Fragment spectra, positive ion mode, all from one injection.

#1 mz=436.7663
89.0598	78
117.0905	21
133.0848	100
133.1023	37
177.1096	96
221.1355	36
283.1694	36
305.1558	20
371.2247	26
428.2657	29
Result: Low-mass fragments fit 89.0598 C4H9O2+. Often a marker: 89.0598 (polyethylene glycol unit); isomers are possible. Eluted at 3.3 min.

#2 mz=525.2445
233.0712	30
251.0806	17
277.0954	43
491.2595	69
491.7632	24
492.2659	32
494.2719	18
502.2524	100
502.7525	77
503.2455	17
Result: Precursor loses H2S to 491.2595. Eluted at 3.4 min.

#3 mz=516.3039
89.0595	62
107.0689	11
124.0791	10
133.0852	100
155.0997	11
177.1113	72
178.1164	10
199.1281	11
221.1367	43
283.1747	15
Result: Low-mass fragments fit 107.0689 C4H11O3+, 89.0595 C4H9O2+. Often a marker: 89.0595 (polyethylene glycol unit); isomers are possible. Eluted at 3.5 min.

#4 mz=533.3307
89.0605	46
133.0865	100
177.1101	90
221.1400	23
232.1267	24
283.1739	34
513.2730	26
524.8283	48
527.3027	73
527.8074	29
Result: Best ion formula, uncertain: C27H49O10+. This spectrum alone may not be enough to confirm it. Much of the strong signal is not assigned to this ion. Eluted at 3.5 min.

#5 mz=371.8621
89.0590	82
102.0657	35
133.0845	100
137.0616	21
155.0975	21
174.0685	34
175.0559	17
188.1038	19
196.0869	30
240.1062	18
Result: Low-mass fragments fit 89.0590 C4H9O2+. Often a marker: 89.0590 (polyethylene glycol unit); isomers are possible. Eluted at 3.5 min.

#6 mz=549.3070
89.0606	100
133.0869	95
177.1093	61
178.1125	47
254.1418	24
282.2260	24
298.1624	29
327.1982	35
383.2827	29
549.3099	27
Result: Best ion formula, uncertain: C23H49O14+. This scan alone may not settle the call. Much of the strong signal is not assigned to this ion. Eluted at 3.6 min.

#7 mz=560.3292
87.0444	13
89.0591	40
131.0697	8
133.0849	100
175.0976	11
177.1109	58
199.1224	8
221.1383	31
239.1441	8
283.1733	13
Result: Low-mass fragments fit 89.0591 C4H9O2+, 87.0444 C4H7O2+. Often a marker: 89.0591 (polyethylene glycol unit); isomers are possible. Eluted at 3.6 min.

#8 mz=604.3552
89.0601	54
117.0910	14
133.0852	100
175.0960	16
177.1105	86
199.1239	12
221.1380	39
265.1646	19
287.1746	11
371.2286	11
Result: Low-mass fragments fit 89.0601 C4H9O2+. Often a marker: 89.0601 (polyethylene glycol unit); isomers are possible. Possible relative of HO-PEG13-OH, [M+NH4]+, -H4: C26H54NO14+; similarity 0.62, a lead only. Eluted at 3.6 min.

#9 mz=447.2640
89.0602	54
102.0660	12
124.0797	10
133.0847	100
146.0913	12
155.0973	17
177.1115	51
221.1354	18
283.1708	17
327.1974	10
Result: Low-mass fragments fit 89.0602 C4H9O2+. Often a marker: 89.0602 (polyethylene glycol unit); isomers are possible. Eluted at 3.7 min.

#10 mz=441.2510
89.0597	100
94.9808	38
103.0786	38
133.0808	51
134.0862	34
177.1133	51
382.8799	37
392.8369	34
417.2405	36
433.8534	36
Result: Low-mass fragments fit 89.0597 C4H9O2+. Often a marker: 89.0597 (polyethylene glycol unit); isomers are possible. Eluted at 4.2 min.

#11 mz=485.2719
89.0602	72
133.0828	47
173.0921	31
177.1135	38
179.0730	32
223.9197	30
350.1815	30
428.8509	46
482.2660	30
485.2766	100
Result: Low-mass fragments fit 89.0602 C4H9O2+. Often a marker: 89.0602 (polyethylene glycol unit); isomers are possible. Eluted at 4.3 min.

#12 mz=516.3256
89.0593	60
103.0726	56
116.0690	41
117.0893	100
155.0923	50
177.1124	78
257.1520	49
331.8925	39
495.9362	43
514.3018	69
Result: Low-mass fragments fit 116.0690 C5H10NO2+, 89.0593 C4H9O2+. Often a marker: 89.0593 (polyethylene glycol unit); isomers are possible. Eluted at 4.3 min.

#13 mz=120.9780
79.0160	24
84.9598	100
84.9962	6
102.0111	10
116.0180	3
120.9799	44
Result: Reads as inorganic or metal-containing ion. This scan alone may not settle the call. Eluted at 4.4 min.

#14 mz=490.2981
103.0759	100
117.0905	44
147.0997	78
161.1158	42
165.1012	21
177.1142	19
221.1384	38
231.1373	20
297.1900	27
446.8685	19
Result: No confident match or formula. Eluted at 4.5 min.

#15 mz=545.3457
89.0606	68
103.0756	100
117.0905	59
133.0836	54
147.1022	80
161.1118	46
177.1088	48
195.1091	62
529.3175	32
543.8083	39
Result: Low-mass fragments fit 89.0606 C4H9O2+. Often a marker: 89.0606 (polyethylene glycol unit); isomers are possible. Eluted at 4.5 min.

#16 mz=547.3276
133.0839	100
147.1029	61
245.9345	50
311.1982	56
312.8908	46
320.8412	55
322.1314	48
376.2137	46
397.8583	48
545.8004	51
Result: Best ion formula, uncertain: C24H51O13+. This scan alone may not settle the call. Much of the strong signal is not assigned to this ion. Eluted at 4.5 min.

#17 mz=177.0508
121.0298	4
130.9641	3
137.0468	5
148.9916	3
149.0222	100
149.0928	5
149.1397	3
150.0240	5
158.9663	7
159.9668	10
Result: Unknown. Eluted at 4.7 min.

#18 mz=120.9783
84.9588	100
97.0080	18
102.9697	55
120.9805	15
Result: Reads as inorganic or metal-containing ion. Eluted at 4.8 min.

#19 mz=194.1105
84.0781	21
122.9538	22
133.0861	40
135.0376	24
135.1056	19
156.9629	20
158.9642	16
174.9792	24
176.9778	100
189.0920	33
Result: Reads as inorganic or metal-containing ion. This scan alone may not settle the call. Eluted at 4.8 min.

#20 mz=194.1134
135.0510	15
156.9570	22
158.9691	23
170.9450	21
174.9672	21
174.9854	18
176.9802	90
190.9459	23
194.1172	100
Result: Reads as inorganic or metal-containing ion. Eluted at 4.8 min.

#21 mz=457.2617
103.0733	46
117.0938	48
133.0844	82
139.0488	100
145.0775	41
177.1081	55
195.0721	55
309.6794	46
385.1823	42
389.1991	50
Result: Precursor loses C5H8 to 389.1991. Eluted at 5.1 min.

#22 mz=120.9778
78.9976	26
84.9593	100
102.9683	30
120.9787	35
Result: Reads as inorganic or metal-containing ion. This scan alone may not settle the call. Eluted at 5.2 min.

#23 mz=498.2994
89.0574	54
103.0746	100	C5H11O2+
117.0889	77
133.0839	36
147.0987	94
161.1200	48
191.1306	41
477.3089	38
495.2968	60
495.8017	40
Result: Ion C21H44N3O10+, likely [M+H]+ of C21H43N3O10; structure open. This scan alone may not settle the call. Eluted at 5.4 min.
Structure candidates for C21H43N3O10 [M+H]+, most likely first: 25% COCCOCCOCCOCCOCCOCCOCCOCCOCCOCCN=[N+]=[N-]; 75% other

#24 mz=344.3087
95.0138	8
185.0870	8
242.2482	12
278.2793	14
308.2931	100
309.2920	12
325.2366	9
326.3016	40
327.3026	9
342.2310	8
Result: Not annotated. Eluted at 5.4 min.

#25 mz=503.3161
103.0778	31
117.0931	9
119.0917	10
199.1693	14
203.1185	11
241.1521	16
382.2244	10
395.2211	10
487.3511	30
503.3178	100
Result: Best ion formula, uncertain: C26H48O7P+. This ion alone may not settle the call. Eluted at 5.6 min.

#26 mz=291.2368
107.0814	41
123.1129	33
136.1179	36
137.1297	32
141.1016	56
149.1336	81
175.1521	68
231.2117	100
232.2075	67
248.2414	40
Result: Unknown. Eluted at 5.7 min.

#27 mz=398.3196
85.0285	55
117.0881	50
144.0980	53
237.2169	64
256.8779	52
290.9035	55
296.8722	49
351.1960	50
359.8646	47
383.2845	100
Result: Unknown. Eluted at 5.8 min.

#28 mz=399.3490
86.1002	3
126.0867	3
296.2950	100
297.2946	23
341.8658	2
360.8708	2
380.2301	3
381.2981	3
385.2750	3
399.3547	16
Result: Tentative formulas, best first: C25H43N4+ 0.17. Eluted at 5.9 min.

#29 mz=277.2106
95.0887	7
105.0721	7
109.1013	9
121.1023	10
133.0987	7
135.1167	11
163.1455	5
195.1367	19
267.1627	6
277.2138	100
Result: Best ion formula, uncertain: C16H30NaO2+. This ion alone may not settle the call. Eluted at 5.9 min.

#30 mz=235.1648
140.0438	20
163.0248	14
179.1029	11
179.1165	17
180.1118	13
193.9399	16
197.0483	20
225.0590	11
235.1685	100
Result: Best ion formula, uncertain: C13H24NaO2+. This ion alone may not settle the call. Eluted at 5.9 min.

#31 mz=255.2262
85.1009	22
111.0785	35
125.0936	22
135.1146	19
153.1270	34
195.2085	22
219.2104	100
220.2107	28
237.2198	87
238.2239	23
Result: Unassigned. Eluted at 6.0 min.

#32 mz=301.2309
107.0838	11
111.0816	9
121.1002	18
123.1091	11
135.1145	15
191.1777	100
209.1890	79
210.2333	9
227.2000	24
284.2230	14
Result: Tentative formulas, best first: C19H29N2O+ 0.14; C16H33N2OS+ 0.09. Eluted at 6.1 min.

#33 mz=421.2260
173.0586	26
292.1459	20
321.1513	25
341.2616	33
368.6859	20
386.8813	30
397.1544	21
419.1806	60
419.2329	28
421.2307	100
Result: Precursor loses HPO3 to 341.2616. Eluted at 6.1 min.

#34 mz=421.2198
121.0957	8
228.1978	8
250.1481	7
332.6676	8
341.2637	100	C18H38NaO4+ loss of SO3
342.2666	15
356.2458	8
356.8309	7
419.2802	8
421.2244	24	C18H38NaO7S+ precursor
Result: Ion C18H38NaO7S+, likely [M+Na]+ of C18H38O7S; structure open. This scan alone may not settle the call. Eluted at 6.1 min.
Structure candidates for C18H38O7S [M+Na]+, most likely first: 40% 2-[2-(2-dodecoxyethoxy)ethoxy]ethyl hydrogen sulfate, CCCCCCCCCCCCOCCOCCOCCOS(=O)(=O)O; 60% other

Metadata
Organism: Homo sapiens
MS platform: maXis
Study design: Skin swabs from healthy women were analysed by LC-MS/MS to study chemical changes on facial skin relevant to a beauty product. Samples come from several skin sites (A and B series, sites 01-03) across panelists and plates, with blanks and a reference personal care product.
Sample: extract: ethanol-water 1:1; clinical group: healthy; method: C18 reverse phase, ESI positive, maXis; material: facial skin swab
Title: Shiseido skin samples
Keywords: skin, beauty products
